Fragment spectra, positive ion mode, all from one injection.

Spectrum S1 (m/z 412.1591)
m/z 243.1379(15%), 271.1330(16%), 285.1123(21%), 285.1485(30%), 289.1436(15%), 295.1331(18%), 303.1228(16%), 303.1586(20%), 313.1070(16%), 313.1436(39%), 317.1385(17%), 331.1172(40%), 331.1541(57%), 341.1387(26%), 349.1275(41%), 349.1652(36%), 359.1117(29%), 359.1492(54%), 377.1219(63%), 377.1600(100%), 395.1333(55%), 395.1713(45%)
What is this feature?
Likely formula C19H22O9 ([M+NH4]+, ion C19H26NO9+). Estimated probability 0.89. RT = 0.8 min.
Assigned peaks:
  m/z 395.1333 C19H23O9+ (NH3 lost)
  m/z 377.1219 C19H21O8+ (H2O + NH3 lost)
  m/z 359.1117 C19H19O7+ (2 H2O + NH3 lost)
  m/z 349.1275 C18H21O7+ (CH5NO2 lost)
  m/z 331.1172 C18H19O6+ (CH7NO3 lost)
  m/z 317.1385 C18H21O5+ (CH5NO4 lost)
  m/z 313.1070 C18H17O5+ (CH9NO4 lost)
  m/z 303.1586 C18H23O4+
  m/z 303.1228 C17H19O5+
  m/z 289.1436 C17H21O4+
  m/z 285.1485 C18H21O3+
  m/z 285.1123 C17H17O4+
  m/z 271.1330 C17H19O3+
  m/z 243.1379 C16H19O2+

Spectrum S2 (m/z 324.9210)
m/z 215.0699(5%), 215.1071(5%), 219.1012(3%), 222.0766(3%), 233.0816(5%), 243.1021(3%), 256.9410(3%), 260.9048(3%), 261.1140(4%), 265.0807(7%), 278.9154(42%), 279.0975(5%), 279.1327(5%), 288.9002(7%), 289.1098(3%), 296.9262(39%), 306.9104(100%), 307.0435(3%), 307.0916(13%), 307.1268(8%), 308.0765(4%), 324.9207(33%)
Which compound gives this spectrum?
Losses from the precursor: H2O to 306.9104, CO to 296.9262, CH2O2 to 278.9154. No confident formula. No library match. RT = 0.6 min

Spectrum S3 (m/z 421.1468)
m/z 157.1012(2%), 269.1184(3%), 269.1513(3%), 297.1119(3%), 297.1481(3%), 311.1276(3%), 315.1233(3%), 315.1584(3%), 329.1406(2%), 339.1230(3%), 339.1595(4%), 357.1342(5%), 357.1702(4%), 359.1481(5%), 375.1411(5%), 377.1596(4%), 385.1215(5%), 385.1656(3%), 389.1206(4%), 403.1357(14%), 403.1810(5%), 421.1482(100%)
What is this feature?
Ion formula C19H26NaO9+; adduct and structure open. Another ion of the same compound would help confirm this. RT = 0.7 min

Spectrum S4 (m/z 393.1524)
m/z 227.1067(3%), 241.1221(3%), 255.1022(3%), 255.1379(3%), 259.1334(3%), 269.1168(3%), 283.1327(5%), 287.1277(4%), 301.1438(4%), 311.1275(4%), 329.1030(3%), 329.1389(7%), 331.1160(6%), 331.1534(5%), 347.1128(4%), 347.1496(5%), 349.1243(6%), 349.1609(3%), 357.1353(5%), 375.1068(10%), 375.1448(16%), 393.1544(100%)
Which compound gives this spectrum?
Probably not a sample metabolite as such: calcium adduct ion, CaC15H31NO6S+. Estimated probability 0.68. RT = 0.7 min

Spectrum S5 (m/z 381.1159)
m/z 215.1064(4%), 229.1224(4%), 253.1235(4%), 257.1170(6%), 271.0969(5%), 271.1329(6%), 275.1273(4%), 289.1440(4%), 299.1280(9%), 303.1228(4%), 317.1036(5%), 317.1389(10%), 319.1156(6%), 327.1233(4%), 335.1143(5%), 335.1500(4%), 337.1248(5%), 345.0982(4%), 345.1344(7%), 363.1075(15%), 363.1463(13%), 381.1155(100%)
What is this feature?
No confident formula. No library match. RT = 0.7 min

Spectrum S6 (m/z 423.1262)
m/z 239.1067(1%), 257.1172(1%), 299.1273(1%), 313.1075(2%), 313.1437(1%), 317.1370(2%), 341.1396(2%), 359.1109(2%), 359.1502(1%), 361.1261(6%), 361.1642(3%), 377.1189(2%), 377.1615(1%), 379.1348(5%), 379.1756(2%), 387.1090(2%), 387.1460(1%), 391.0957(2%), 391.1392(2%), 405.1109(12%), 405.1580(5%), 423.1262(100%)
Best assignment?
Best ion formula, uncertain: C18H24NaO10+. RT = 0.7 min

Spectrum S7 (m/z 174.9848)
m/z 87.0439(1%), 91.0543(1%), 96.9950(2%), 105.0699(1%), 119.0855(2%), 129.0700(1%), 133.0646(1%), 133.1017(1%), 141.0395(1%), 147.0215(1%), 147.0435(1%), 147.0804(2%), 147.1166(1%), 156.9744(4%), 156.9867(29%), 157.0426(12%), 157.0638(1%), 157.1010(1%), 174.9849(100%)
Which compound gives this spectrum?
Losses from the precursor: H2O to 156.9744. No confident formula. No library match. RT = 0.6 min

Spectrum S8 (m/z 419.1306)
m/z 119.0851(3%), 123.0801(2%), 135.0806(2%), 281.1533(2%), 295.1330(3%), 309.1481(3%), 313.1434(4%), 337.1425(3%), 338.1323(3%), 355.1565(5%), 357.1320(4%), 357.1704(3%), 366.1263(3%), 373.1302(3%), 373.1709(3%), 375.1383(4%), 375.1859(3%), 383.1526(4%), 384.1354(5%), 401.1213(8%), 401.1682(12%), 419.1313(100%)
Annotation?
Best ion formula, uncertain: C19H24NaO9+. RT = 0.7 min

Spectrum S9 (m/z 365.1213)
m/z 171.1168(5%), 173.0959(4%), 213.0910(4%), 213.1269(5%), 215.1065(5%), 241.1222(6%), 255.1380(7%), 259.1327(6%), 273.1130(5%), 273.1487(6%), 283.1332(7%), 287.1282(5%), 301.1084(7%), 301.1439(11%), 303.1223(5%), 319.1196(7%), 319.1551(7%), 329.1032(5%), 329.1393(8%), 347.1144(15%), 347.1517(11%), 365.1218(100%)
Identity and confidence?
By mass alone: 171.1168 C13H15+. No confident formula. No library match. RT = 0.7 min

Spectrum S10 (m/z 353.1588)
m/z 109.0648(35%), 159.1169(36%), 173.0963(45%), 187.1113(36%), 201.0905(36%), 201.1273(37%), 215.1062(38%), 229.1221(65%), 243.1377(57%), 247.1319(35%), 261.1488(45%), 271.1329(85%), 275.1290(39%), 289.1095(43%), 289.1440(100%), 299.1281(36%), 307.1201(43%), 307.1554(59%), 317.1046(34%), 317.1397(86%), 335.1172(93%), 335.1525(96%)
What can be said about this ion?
Likely formula C18H24O7 ([M+H]+, ion C18H25O7+). Estimated probability 0.85. RT = 0.8 min.
Assigned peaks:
  m/z 299.1281 C18H19O4+ (3 H2O lost)
  m/z 289.1440 C17H21O4+ (CH2O2 + H2O lost)
  m/z 271.1329 C17H19O3+ (CH6O4 lost)
  m/z 261.1488 C16H21O3+ (C2H4O4 lost)
  m/z 247.1319 C15H19O3+
  m/z 243.1377 C16H19O2+
  m/z 229.1221 C15H17O2+
  m/z 215.1062 C14H15O2+
  m/z 201.1273 C14H17O+
  m/z 201.0905 C13H13O2+
  m/z 187.1113 C13H15O+
  m/z 173.0963 C12H13O+
  m/z 159.1169 C12H15+
  m/z 109.0648 C7H9O+

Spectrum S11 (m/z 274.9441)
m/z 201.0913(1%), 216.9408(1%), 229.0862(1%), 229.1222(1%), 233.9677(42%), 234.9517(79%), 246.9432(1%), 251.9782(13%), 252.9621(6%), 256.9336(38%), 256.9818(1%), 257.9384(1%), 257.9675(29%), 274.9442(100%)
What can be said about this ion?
Reads as inorganic or metal-containing ion. Estimated probability 0.80. RT = 0.5 min

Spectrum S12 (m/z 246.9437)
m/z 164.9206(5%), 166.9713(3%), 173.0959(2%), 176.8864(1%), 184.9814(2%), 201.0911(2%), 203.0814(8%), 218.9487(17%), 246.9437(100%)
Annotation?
Reads as inorganic or metal-containing ion. Estimated probability 0.65. RT = 0.6 min

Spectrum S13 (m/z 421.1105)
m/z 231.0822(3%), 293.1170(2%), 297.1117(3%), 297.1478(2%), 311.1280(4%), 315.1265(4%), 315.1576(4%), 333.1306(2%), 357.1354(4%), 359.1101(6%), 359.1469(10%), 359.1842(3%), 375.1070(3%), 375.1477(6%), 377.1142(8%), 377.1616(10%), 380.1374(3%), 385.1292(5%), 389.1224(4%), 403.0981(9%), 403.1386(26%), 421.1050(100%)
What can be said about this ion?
Best ion formula, uncertain: C18H22NaO10+. Another ion of the same compound would help confirm this. RT = 0.7 min

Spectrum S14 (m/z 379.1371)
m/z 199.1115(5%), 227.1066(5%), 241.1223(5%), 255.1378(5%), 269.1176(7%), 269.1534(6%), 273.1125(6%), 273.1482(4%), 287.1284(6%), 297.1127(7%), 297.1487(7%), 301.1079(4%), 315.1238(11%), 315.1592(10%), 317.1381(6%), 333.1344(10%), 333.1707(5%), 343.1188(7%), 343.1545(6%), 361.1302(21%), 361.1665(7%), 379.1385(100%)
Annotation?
Ion formula C19H23O8+; adduct and structure open. Estimated probability 0.98. RT = 0.7 min.
Assigned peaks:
  m/z 379.1385 precursor
  m/z 317.1381 C18H21O5+ (CH2O3 lost)
  m/z 297.1127 C18H17O4+ (CH6O4 lost)
  m/z 287.1284 C17H19O4+ (C2H4O4 lost)
  m/z 273.1482 C17H21O3+
  m/z 273.1125 C16H17O4+
  m/z 269.1176 C17H17O3+
  m/z 255.1378 C17H19O2+
  m/z 241.1223 C16H17O2+
  m/z 227.1066 C15H15O2+
  m/z 199.1115 C14H15O+

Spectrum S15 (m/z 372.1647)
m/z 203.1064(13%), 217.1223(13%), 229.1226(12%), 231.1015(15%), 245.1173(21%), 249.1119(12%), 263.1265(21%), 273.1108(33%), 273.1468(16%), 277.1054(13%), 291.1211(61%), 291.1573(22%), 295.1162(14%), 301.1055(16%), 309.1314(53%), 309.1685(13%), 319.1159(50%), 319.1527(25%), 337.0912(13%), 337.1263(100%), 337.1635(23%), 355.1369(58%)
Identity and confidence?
Likely formula C17H22O8 ([M+NH4]+, ion C17H26NO8+). RT = 0.7 min

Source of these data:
Source given for the study: environmental samples
Mass spectrometer: Q Exactive
Extract: solid phase extraction (PPL), methanol
Method: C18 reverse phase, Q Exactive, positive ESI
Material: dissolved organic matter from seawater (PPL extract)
Title: Lab ETNP 2017 and 2018
MassIVE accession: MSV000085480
